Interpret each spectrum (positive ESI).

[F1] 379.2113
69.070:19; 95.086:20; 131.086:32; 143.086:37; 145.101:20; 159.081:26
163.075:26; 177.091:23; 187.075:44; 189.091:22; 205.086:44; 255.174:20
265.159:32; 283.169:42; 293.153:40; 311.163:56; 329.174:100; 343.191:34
Losses from the precursor: 2 H2O to 343.191. Peaks explained: 329.174 C20H25O4+, 311.163 C20H23O3+, 205.086 C12H13O3+, 187.075 C12H11O2+. Likely formula C21H30O6 ([M+H]+, ion C21H31O6+). Likely class: Prenol lipids. Confidence 0.84. RT 196 s.

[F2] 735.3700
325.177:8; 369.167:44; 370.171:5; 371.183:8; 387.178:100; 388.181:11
Peaks explained: 387.178 C20H28NaO6+, 369.167 C20H26NaO5+. Best ion formula, uncertain: C40H56NaO11+. Likely class: Prenol lipids. Confidence 0.71. RT 198 s.

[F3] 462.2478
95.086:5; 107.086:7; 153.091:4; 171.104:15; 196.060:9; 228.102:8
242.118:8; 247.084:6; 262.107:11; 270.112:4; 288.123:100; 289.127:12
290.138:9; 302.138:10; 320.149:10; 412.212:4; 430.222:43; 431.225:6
Losses from the precursor: CH4O to 430.222. Assigned ions: 430.222 C24H32NO6+, 288.123 C16H18NO4+, 262.107 C14H16NO4+. Likely formula C25H35NO7 ([M+H]+, ion C25H36NO7+). Confidence 0.82. RT 198 s.

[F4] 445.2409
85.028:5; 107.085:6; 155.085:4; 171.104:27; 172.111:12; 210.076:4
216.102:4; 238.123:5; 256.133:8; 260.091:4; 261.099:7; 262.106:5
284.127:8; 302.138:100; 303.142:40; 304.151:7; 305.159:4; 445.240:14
Best ion formula, uncertain: C22H37O9+. A better scan would help confirm this. RT 198 s.

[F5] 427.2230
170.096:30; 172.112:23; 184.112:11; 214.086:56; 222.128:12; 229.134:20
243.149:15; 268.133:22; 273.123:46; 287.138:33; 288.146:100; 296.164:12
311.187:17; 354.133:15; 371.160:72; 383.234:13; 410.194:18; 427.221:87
Losses from the precursor: CO2 to 383.234, C4H8 to 371.160. Peaks explained: 371.160 C20H23N2O5+, 214.086 C13H12NO2+. Likely formula C24H30N2O5 ([M+H]+, ion C24H31N2O5+). Confidence 0.85. RT 199 s.

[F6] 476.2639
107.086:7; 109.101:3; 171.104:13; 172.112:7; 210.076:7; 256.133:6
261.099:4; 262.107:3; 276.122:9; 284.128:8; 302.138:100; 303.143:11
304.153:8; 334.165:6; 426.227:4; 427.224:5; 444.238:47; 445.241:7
Losses from the precursor: CH4O to 444.238. Fragments: 444.238 C25H34NO6+, 302.138 C17H20NO4+, 284.128 C17H18NO3+, 276.122 C15H18NO4+. Best ion formula, uncertain: C26H38NO7+. Confidence 0.63. RT 200 s.

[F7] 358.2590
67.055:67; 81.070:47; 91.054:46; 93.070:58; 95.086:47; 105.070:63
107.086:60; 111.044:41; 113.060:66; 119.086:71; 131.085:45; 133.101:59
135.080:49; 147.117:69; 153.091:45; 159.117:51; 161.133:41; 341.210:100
Assigned ions: 147.117 C11H15+, 119.086 C9H11+. Likely formula C19H32O5 ([M+NH4]+, ion C19H36NO5+). Confidence 0.93. RT 200 s.

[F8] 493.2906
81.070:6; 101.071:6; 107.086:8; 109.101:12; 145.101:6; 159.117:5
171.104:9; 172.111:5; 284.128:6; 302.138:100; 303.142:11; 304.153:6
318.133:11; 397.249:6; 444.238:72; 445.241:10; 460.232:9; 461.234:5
Main product ions: 444.238 C25H34NO6+, 318.133 C17H20NO5+, 302.138 C17H20NO4+, 109.101 C8H13+. Likely formula C26H37NO7 ([M+NH4]+, ion C26H41N2O7+). Confidence 0.77. RT 200 s.

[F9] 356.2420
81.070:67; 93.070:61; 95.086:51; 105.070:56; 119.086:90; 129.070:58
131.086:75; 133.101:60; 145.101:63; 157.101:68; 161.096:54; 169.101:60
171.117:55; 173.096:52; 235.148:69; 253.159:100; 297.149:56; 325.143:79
The ion is C19H34NO5+. A better scan would help confirm this. Confidence 0.94. RT 201 s.

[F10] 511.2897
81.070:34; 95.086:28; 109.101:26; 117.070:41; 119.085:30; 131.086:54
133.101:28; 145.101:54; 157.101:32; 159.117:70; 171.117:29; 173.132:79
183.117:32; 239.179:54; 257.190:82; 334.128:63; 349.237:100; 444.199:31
Losses from the precursor: C6H10O5 to 349.237. Fragment formulas: 349.237 C21H33O4+, 257.190 C18H25O+. A weak lead: MGMG 18:5, C27H42O9, [M+H]+. Confidence 0.66. RT 201 s.

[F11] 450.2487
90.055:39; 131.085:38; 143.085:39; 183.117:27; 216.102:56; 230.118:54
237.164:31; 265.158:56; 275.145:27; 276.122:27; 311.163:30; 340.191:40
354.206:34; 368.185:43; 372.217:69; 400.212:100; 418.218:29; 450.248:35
Assigned ions: 400.212 C23H30NO5+, 372.217 C22H30NO4+, 368.185 C22H26NO4+, 340.191 C21H26NO3+, 230.118 C14H16NO2+, 216.102 C13H14NO2+. Likely formula C24H35NO7 ([M+H]+, ion C24H36NO7+). Confidence 0.89. RT 207 s.

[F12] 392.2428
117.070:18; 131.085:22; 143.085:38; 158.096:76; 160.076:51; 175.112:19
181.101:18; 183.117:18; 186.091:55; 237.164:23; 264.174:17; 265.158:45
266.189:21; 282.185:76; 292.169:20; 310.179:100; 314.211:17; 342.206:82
Peaks explained: 342.206 C21H28NO3+, 310.179 C20H24NO2+, 282.185 C19H24NO+, 158.096 C11H12N+. Likely formula C22H33NO5 ([M+H]+, ion C22H34NO5+). Confidence 0.79. RT 208 s.
Candidates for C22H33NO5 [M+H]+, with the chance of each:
- COC1CC2(O)C3CC4C5(C)CCC(O)C4(C4CC1C(OC(C)=O)C42)C3NC5 14%
- CON=C1C=C2C(CCC3(C)C(C(C)=O)CCC23O)C2(C)CC(O)C(O)CC12 7%
- not listed 79%

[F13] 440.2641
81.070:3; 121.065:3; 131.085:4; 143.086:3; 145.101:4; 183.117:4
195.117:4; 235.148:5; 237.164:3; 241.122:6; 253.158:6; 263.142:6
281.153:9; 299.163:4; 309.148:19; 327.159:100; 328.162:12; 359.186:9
Peaks explained: 359.186 C21H27O5+, 327.159 C20H23O4+, 309.148 C20H21O3+, 241.122 C16H17O2+. Best ion formula, uncertain: C23H38NO7+. Confidence 0.59. RT 208 s.

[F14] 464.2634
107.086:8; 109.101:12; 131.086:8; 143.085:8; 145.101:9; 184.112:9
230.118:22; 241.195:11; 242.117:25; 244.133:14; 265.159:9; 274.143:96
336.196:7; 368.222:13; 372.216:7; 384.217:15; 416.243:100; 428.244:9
Fragments: 416.243 C24H34NO5+, 274.143 C16H20NO3+, 242.117 C15H16NO2+, 230.118 C14H16NO2+. Best ion formula, uncertain: C25H38NO7+. Confidence 0.88. RT 208 s.

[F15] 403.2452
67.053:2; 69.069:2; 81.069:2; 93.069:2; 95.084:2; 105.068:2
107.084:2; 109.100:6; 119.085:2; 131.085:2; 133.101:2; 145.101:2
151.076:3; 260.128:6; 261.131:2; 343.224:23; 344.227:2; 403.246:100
Losses from the precursor: C2H4O2 to 343.224. Likely formula C22H36O5 ([M+Na]+, ion C22H36NaO5+). A better scan would help confirm this. Confidence 0.93. RT 209 s.
Candidates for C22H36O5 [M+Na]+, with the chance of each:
- Prostalene, CCCCCC(C)(O)C=CC1C(O)CC(O)C1CC=C=CCCC(=O)OC 15%
- Dihomo-PGI2, CCCCCC(O)C=CC1C(O)CC2OC(=CCCCCCC(=O)O)CC21 11%
- 20-ethyl Prostaglandin E2, CCCCCCCC(O)C=CC1C(O)CC(=O)C1CC=CCCCC(=O)O 4%
- not listed 70%

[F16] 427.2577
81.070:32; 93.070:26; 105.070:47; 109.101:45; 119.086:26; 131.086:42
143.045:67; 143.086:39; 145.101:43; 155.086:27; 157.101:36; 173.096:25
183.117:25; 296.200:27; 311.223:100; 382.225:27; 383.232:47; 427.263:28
Fragment formulas: 383.232 C23H31N2O3+, 143.045 C5H7N2O3+. Best ion formula, uncertain: C25H35N2O4+. Confidence 0.57. RT 210 s.

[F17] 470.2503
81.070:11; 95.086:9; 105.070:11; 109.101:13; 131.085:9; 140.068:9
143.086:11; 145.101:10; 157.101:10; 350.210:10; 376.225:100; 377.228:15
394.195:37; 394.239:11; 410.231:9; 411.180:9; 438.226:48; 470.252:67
Losses from the precursor: CH4O to 438.226. Peaks explained: 438.226 C24H33NNaO5+, 394.239 C25H32NO3+, 376.225 C23H31NNaO2+, 109.101 C8H13+, 105.070 C8H9+, 81.070 C6H9+. Best ion formula, uncertain: C25H37NNaO6+. Confidence 0.82. RT 210 s.

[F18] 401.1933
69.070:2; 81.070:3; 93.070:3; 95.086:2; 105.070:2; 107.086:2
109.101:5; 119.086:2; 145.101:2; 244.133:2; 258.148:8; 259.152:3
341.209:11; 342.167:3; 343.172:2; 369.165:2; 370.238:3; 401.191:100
Fragments with one fitting formula: 109.101 C8H13+, 107.086 C8H11+, 95.086 C7H11+, 93.070 C7H9+, 81.070 C6H9+. No confident formula. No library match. RT 213 s.

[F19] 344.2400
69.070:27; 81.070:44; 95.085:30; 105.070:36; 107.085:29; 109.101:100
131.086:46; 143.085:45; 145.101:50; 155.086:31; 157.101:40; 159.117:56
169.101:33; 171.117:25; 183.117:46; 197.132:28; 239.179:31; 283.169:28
Fragments with one fitting formula: 159.117 C12H15+, 157.101 C12H13+, 143.085 C11H11+, 109.101 C8H13+, 81.070 C6H9+. Tentative formulas, best first: C22H34NS+ 0.86. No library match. RT 215 s.

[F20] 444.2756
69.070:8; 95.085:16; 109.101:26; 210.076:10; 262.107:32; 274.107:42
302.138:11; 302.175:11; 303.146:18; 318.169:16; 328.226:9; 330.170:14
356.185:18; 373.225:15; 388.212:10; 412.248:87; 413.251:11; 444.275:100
Fragments with one fitting formula: 109.101 C8H13+, 95.085 C7H11+, 69.070 C5H9+. Tentative formulas, best first: C26H38NO5+ 0.27. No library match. RT 217 s.

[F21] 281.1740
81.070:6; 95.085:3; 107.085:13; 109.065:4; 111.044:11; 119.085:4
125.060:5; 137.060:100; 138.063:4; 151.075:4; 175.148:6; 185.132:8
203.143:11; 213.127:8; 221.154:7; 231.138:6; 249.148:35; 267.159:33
Losses from the precursor: CH4O to 249.148. Assigned ions: 267.159 C15H23O4+, 249.148 C15H21O3+, 203.143 C14H19O+, 137.060 C8H9O2+, 111.044 C6H7O2+, 107.085 C8H11+. Likely formula C16H24O4 ([M+H]+, ion C16H25O4+). Confidence 0.86. RT 217 s.

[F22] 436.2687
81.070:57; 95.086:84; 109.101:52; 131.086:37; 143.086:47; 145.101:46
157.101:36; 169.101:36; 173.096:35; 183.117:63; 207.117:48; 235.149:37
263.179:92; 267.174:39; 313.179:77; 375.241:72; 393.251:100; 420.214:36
Fragment formulas: 207.117 C16H15+, 183.117 C14H15+, 143.086 C11H11+, 109.101 C8H13+, 95.086 C7H11+, 81.070 C6H9+. Best ion formula, uncertain: C24H38NO6+. Confidence 0.80. RT 218 s.

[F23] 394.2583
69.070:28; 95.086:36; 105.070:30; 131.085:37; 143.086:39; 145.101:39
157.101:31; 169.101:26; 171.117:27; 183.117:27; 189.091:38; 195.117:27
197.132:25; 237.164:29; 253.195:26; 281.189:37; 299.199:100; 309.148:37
Fragments: 281.189 C20H25O+, 189.091 C12H13O2+, 157.101 C12H13+, 143.086 C11H11+, 105.070 C8H9+, 95.086 C7H11+. Likely formula C22H32O5 ([M+NH4]+, ion C22H36NO5+). Confidence 0.95. RT 219 s.

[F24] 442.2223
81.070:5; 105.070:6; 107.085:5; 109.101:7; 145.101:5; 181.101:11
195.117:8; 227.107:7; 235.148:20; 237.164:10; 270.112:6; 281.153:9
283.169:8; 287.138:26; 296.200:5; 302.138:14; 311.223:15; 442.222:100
The ion is C25H32NO6+. Confidence 0.97. RT 219 s.

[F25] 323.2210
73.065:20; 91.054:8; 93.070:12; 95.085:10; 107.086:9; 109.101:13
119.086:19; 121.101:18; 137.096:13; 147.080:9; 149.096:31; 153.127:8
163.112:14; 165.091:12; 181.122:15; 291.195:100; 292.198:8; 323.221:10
Losses from the precursor: CH4O to 291.195. Peaks explained: 291.195 C18H27O3+, 149.096 C10H13O+, 73.065 C4H9O+. A weak lead: FA 18:4;O2 methyl ester, C19H30O4, [M+H]+. Confidence 0.54. RT 219 s.

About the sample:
Source given for the study: environmental samples
MS platform: Q Exactive
Preparation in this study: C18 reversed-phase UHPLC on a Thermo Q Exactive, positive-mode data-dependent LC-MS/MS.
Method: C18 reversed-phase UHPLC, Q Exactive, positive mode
Study: EMP 500 Metabolomics
